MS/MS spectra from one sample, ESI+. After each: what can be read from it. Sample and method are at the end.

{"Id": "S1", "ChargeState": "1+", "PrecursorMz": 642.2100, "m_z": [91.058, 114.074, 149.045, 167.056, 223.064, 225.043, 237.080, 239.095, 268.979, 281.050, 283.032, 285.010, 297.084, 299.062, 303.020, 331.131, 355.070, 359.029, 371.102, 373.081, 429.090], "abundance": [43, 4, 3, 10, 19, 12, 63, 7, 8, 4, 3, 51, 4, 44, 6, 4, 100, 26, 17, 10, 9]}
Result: Reads as siloxane background ion. Confidence 0.95. RT = 743 s

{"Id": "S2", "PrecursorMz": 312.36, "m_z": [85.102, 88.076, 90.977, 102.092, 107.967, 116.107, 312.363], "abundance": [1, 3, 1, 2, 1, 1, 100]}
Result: Small ions: 102.092 C5H12NO+, 88.076 C4H10NO+, 85.102 C6H13+. RT = 744 s

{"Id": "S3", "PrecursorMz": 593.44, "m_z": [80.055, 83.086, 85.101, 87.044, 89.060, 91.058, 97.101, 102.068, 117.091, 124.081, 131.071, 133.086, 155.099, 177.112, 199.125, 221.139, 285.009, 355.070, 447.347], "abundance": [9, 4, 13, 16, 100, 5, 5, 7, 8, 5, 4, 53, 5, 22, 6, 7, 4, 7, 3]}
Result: Small ions: 133.086 C6H13O3+, 117.091 C6H13O2+, 89.060 C4H9O2+, 87.044 C4H7O2+, 85.101 C6H13+. Often a marker: 133.086 (polyethylene glycol unit), 89.060 (polyethylene glycol unit); isomers are possible. RT = 742 s

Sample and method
Source given for the study: environmental samples
Acquired on: Q Exactive
Material: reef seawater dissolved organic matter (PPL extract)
Setting: coral reef, Moorea
Extract: solid-phase extraction (PPL)
Title: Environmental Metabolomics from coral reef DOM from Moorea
